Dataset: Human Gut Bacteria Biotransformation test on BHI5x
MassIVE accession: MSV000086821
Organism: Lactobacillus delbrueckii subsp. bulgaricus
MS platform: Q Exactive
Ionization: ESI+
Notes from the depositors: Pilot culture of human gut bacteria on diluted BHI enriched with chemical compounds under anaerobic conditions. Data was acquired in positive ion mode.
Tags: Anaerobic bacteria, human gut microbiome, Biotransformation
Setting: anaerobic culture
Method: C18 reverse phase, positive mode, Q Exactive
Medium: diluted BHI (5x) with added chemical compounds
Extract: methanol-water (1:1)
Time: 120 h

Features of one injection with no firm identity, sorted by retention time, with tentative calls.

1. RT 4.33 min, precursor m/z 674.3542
70.0656	999	C4H8N+
72.0812	44	C4H10N+
84.0445	23
86.0965	29
98.0601	44	C5H8NO+
101.0712	31
115.0866	43	C5H11N2O+
120.0809	217	C8H10N+
185.0918	33
198.1239	29
217.1340	200	C13H17N2O+
226.1196	97	C10H16N3O3+
245.1292	97	C14H17N2O2+
332.1449	101
Identity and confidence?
[M+H]+ of C32H47N7O9; a weak lead is CC(C)C(NC(=O)C(CO)NC(=O)C(CCC(N)=O)NC(=O)C1CCCN1C(=O)C1CCCN1C(=O)C(N)Cc1ccccc1)C(=O)O or something close to it.
Possible structures for C32H47N7O9 [M+H]+ (probability): CC(C)C(NC(=O)C(CO)NC(=O)C(CCC(N)=O)NC(=O)C1CCCN1C(=O)C1CCCN1C(=O)C(N)Cc1ccccc1)C(=O)O (0.69); other (0.31)

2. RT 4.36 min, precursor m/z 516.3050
69.0338	156	C4H5O+
70.0656	177
83.0493	100	C5H7O+
86.0966	113
87.0443	287	C4H7O2+
89.0599	999	C4H9O2+
99.0442	396	C5H7O2+
111.0443	269	C6H7O2+
125.0599	107	C7H9O2+
133.0862	522	C6H13O3+
155.0705	249	C8H11O3+
177.1121	84	C8H17O4+
261.1340	93	C12H21O6+
499.2763	115	C22H43O12+ (NH3 lost)
What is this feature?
Tentative composition C22H46NO12+.
Possible structures for C22H42O12 [M+NH4]+ (probability): OCCOCCOCCOCCOC1COC2C(OCCOCCOCCOCCO)COC12 (0.28); O=C(CCCCC(=O)OCCOCCOCCOCCO)OCCOCCOCCOCCO (0.06); OCCOCCOCCOCCOCCOC1COC2C(OCCOCCOCCO)COC12 (in silico) (0.03); other (0.63)

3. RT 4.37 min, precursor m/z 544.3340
69.0340	125	C4H5O+
70.0656	384
83.0494	106	C5H7O+
86.0966	511
87.0443	372	C4H7O2+
89.0599	999	C4H9O2+
99.0442	349	C5H7O2+
102.0551	137
111.0441	207	C6H7O2+
133.0861	616	C6H13O3+
155.0707	248	C8H11O3+
177.1122	128	C8H17O4+
197.0923	161
499.2744	228	C22H43O12+ (C2H7N lost)
Which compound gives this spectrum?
Tentative composition C24H50NO12+. This scan alone may not settle the call.

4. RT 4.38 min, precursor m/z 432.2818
70.0656	23
87.0443	54	C4H7O2+
89.0599	999	C4H9O2+ from *CCOCCO
133.0861	620	C6H13O3+ from *CCOCCOCCO
177.1124	153	C8H17O4+ from *CCOCCOCCOCCO
221.1382	29
415.2545	146	C18H39O10+ (NH3 lost)
Identity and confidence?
[M+NH4]+ of C18H38O10, probably Nonaethylene glycol, OCCOCCOCCOCCOCCOCCOCCOCCOCCO.
Possible structures for C18H38O10 [M+NH4]+ (probability): Nonaethylene glycol, OCCOCCOCCOCCOCCOCCOCCOCCOCCO (0.88); other (0.12)

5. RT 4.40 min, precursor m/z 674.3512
70.0655	999	C4H8N+
86.0967	33
98.0601	54	C5H8NO+
101.0713	38
115.0867	55	C5H11N2O+
118.0869	23
120.0810	296	C8H10N+
126.0551	32
195.1125	24
217.1338	253	C13H17N2O+
226.1189	120	C10H16N3O3+
245.1293	106	C14H17N2O2+
430.2316	39
527.2844	30
Which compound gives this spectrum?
[M+H]+ of C32H47N7O9; a weak lead is CC(C)C(NC(=O)C(CO)NC(=O)C(CCC(N)=O)NC(=O)C1CCCN1C(=O)C1CCCN1C(=O)C(N)Cc1ccccc1)C(=O)O or something close to it.
Possible structures for C32H47N7O9 [M+H]+ (probability): CC(C)C(NC(=O)C(CO)NC(=O)C(CCC(N)=O)NC(=O)C1CCCN1C(=O)C1CCCN1C(=O)C(N)Cc1ccccc1)C(=O)O (0.70); other (0.30)

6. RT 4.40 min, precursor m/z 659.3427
70.0656	861	C4H8N+
72.0812	50	C4H10N+
86.0965	41	C5H12N+
115.0865	27
120.0809	57	C8H10N+
141.1025	36
143.1186	38
148.0601	23
169.0975	31
171.1133	54	C8H15N2O2+
217.1340	255	C13H17N2O+
245.1129	999	C10H17N2O5+
268.1662	44	C13H22N3O3+
489.2352	34
Annotation?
[M+H]+ of C32H46N6O9; a weak lead is CC(NC(=O)C(N)C(C)C)C(=O)N1CCCC1C(=O)NC(Cc1ccccc1)C(=O)N1CCCC1C(=O)NC(CCC(=O)O)C(=O)O or something close to it.
Possible structures for C32H46N6O9 [M+H]+ (probability): CC(NC(=O)C(N)C(C)C)C(=O)N1CCCC1C(=O)NC(Cc1ccccc1)C(=O)N1CCCC1C(=O)NC(CCC(=O)O)C(=O)O (0.65); other (0.35)

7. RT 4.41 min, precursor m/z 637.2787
56.0502	41	C3H6N+
61.0114	30
70.0655	655	C4H8N+
86.0967	62	C5H12N+
171.0772	37
196.0603	35
229.1550	999	C11H21N2O3+
279.0992	57
297.0886	116
314.1710	35
325.0853	50
327.1023	103
345.1123	87
355.0984	64	C11H19N2O11+
Annotation?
Tentative composition C26H45N4O12S+. Class: Carboxylic acids and derivatives.

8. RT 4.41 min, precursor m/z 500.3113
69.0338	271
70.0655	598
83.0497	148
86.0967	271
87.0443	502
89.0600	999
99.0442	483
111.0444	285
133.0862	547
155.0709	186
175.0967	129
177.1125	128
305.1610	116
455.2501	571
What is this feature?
Low-mass fragments fit 155.0709 C8H11O3+, 133.0862 C6H13O3+, 111.0444 C6H7O2+, 99.0442 C5H7O2+, 89.0600 C4H9O2+, 87.0443 C4H7O2+, 86.0967 C5H12N+, 83.0497 C5H7O+, 70.0655 C4H8N+, 69.0338 C4H5O+.

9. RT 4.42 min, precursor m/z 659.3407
70.0656	921	C4H8N+
72.0812	40	C4H10N+
86.0968	27
120.0810	61	C8H10N+
141.1026	20
143.1183	32
169.0970	27
171.1127	39
217.1343	279	C13H17N2O+
245.1127	999	C10H17N2O5+
268.1653	69	C13H22N3O3+
387.2430	25
489.2346	48	C24H33N4O7+
Identity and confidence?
[M+H]+ of C32H46N6O9; a weak lead is CC(NC(=O)C(N)C(C)C)C(=O)N1CCCC1C(=O)NC(Cc1ccccc1)C(=O)N1CCCC1C(=O)NC(CCC(=O)O)C(=O)O or something close to it. Class: Carboxylic acids and derivatives.
Possible structures for C32H46N6O9 [M+H]+ (probability): CC(NC(=O)C(N)C(C)C)C(=O)N1CCCC1C(=O)NC(Cc1ccccc1)C(=O)N1CCCC1C(=O)NC(CCC(=O)O)C(=O)O (0.65); other (0.35)

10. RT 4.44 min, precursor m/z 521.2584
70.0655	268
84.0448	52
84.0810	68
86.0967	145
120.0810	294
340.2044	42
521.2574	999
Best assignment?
Low-mass fragments fit 120.0810 C8H10N+, 86.0967 C5H12N+, 84.0810 C5H10N+, 84.0448 C4H6NO+, 70.0655 C4H8N+.

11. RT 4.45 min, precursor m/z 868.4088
70.0656	999	C4H8N+
86.0965	145	C5H12N+
98.0599	81	C5H8NO+
195.1136	339	C10H15N2O2+
199.1095	75
216.0984	94	C8H14N3O4+
227.1026	324	C10H15N2O4+
278.1139	147	C13H16N3O4+
296.1239	215	C13H18N3O5+
296.1609	197	C14H22N3O4+
324.1565	534
329.1808	69	C13H29O9+
409.2449	94
455.2557	81
What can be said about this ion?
Likely formula C37H57N9O15 ([M+H]+, ion C37H58N9O15+). Class: Polypeptides.

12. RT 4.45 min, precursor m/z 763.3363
70.0656	999	C4H8N+
84.0810	71	C5H10N+
129.1024	115	C6H13N2O+
147.1139	105	C6H15N2O2+
184.0608	76	C8H10NO4+
212.0559	251	C9H10NO5+
244.1661	201	C11H22N3O3+
276.0548	73
289.7851	53
353.9760	54
354.7173	49
379.9117	51
704.8052	63
738.6053	68
What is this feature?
Likely formula C35H50N6O11S ([M+H]+, ion C35H51N6O11S+).

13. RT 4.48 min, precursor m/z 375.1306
69.0339	64	C4H5O+
70.0656	71	C4H8N+
73.0288	147	C3H5O2+
85.0286	115	C4H5O2+
86.0967	99	C5H12N+
97.0286	245	C5H5O2+
115.0390	71	C5H7O3+
116.0707	57	C5H10NO2+
172.0870	65	C10H10N3+
243.0880	788	C12H11N4O2+
285.0982	164	C14H13N4O3+ (C3H6O3 lost)
339.1089	91	C17H15N4O4+ (2 H2O lost)
357.1200	323	C17H17N4O5+ (H2O lost)
375.1304	999	C17H19N4O6+ (precursor)
What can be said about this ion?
Likely formula C17H18N4O6 ([M+H]+, ion C17H19N4O6+). Class: Pteridines and derivatives.
Possible structures for C17H18N4O6 [M+H]+ (probability): Vitamin B2 aldehyde, Cc1cc2nc3c(=O)[nH]c(=O)nc-3n(CC(O)C(O)C(O)C=O)c2cc1C (0.30); Cc1cc2nc3c(=O)[nH]c(=O)nc-3n(CC3OC(O)C(O)C3O)c2cc1C (0.14); other (0.56)

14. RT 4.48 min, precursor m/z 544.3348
69.0340	84	C4H5O+
70.0655	181
86.0967	999
87.0443	223	C4H7O2+
89.0599	563	C4H9O2+
99.0442	218	C5H7O2+
102.0552	391
111.0443	157	C6H7O2+
133.0862	323	C6H13O3+
155.0706	149	C8H11O3+
197.0926	433
219.1344	159
326.1349	224
499.2767	199	C22H43O12+ (C2H7N lost)
Annotation?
Tentative composition C24H50NO12+. This scan alone may not settle the call.

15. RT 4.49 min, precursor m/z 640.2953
70.0656	172	C4H8N+
72.0812	291	C4H10N+
84.0446	76	C4H6NO+
86.0966	999	C5H12N+
102.0552	118	C4H8NO2+
181.0606	75	C8H9N2O3+
183.1130	102	C9H15N2O2+
185.1651	650	C10H21N2O+
201.1239	236	C9H17N2O3+
213.1602	235	C11H21N2O2+
266.1505	359	C13H20N3O3+
312.1562	655
330.1664	107	C14H24N3O6+
428.1440	66	C14H27N3O10P+
Identity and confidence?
Likely formula C25H46N5O12P ([M+H]+, ion C25H47N5O12P+).
